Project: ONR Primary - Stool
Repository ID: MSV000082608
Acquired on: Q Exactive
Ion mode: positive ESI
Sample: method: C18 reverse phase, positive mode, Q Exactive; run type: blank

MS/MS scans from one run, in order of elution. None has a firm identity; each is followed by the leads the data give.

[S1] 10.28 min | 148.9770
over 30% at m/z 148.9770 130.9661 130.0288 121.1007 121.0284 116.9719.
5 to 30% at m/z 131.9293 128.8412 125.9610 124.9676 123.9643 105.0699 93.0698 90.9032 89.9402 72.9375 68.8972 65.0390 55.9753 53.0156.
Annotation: Tentative composition C3H4ClFNaO2+. This spectrum alone may not be enough to confirm it.

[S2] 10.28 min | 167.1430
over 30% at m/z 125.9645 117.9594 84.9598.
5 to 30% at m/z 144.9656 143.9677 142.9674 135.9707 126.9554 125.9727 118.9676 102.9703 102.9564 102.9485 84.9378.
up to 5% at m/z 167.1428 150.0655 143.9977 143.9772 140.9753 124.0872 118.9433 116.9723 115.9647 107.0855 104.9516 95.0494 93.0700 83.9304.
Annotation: Likely inorganic or metal-containing ion.

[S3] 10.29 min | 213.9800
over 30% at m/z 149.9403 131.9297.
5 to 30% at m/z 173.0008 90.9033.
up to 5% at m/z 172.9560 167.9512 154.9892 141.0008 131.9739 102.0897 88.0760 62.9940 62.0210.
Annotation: Likely inorganic or metal-containing ion.
